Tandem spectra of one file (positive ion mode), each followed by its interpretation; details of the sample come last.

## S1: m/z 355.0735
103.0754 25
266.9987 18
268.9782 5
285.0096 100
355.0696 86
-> Likely siloxane background ion. Elutes at 1541 s.

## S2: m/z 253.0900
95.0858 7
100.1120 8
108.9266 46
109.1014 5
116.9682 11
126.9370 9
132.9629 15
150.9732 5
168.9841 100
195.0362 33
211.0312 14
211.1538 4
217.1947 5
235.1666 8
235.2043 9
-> Fragments with one fitting formula: 95.0858 C7H11+. Elutes at 1550 s.

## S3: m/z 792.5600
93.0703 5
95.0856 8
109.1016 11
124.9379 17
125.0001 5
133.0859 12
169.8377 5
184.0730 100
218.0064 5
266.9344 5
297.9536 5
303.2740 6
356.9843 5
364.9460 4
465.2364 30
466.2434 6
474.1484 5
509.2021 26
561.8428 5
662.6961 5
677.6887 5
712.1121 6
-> Fragments with one fitting formula: 109.1016 C8H13+, 95.0856 C7H11+, 93.0703 C7H9+. Elutes at 1492 s.

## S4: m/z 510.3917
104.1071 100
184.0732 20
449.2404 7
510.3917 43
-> Likely the lipid LPC O-18:0 (C26H56NO6P, [M+H]+). Elutes at 1532 s.

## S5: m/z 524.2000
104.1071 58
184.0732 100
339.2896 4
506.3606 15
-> Fragments with one fitting formula: 104.1071 C5H14NO+. Commonly read as 104.1071 (choline), though other structures fit. Ranked ion formulas (unconfirmed): C25H31N3NaO8+ (score 0.22, explains 73%). Elutes at 1561 s.

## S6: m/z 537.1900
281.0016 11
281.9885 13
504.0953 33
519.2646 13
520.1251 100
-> Likely siloxane background ion. This scan alone may not settle the call. Elutes at 1554 s.

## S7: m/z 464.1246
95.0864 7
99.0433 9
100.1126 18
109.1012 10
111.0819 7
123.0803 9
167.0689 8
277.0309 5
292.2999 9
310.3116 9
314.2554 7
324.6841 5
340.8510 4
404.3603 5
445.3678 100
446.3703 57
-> Fragments with one fitting formula: 109.1012 C8H13+, 100.1126 C6H14N+, 95.0864 C7H11+. Elutes at 1619 s.

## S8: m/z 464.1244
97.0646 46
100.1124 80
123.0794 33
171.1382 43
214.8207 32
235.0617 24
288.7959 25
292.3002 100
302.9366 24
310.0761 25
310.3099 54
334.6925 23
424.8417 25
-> Fragments with one fitting formula: 171.1382 C10H19O2+, 100.1124 C6H14N+. Elutes at 1551 s.

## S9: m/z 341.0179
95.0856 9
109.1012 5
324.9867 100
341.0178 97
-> Fragments with one fitting formula: 109.1012 C8H13+, 95.0856 C7H11+. Ranked ion formulas (unconfirmed): C10H15O9P2+ (score 0.53, explains 64%). Top candidate: [M+H]+ of C10H14O9P2. Elutes at 1631 s.

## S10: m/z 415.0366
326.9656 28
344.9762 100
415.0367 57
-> Likely inorganic or metal-containing ion. Elutes at 1581 s.

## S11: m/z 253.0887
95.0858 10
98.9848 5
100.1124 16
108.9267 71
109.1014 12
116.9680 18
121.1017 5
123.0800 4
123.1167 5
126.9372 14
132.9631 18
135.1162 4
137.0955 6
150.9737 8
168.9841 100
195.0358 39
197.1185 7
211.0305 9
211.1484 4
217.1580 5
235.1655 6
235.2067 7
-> Fragments with one fitting formula: 123.1167 C9H15+, 109.1014 C8H13+, 95.0858 C7H11+. Elutes at 1617 s.

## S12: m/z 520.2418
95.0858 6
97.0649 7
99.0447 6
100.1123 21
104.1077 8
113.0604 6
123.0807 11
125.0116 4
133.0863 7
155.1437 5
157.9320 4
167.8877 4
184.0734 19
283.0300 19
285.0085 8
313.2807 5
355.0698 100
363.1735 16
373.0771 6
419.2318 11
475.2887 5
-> Likely siloxane background ion. Elutes at 1620 s.

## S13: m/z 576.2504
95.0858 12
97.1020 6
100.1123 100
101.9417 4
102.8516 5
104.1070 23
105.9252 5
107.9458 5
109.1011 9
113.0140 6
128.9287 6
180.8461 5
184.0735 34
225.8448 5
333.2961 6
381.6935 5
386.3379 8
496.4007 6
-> Fragments with one fitting formula: 109.1011 C8H13+, 104.1070 C5H14NO+, 100.1123 C6H14N+, 97.1020 C7H13+, 95.0858 C7H11+. Commonly read as 104.1070 (choline), though other structures fit. Elutes at 1530 s.

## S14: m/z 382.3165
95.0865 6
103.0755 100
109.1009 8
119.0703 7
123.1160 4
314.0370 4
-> Fragments with one fitting formula: 119.0703 C5H11O3+, 109.1009 C8H13+, 103.0755 C5H11O2+. Elutes at 1568 s.

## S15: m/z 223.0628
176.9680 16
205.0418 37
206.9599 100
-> Likely siloxane background ion. This scan alone may not settle the call. Elutes at 1556 s.

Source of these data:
Species: Mus musculus
MS platform: LTQ Orbitrap Velos
This injection: time: 7 days; method: lipidomics LC-MS/MS positive mode, LTQ Orbitrap Velos; material: lung
Study: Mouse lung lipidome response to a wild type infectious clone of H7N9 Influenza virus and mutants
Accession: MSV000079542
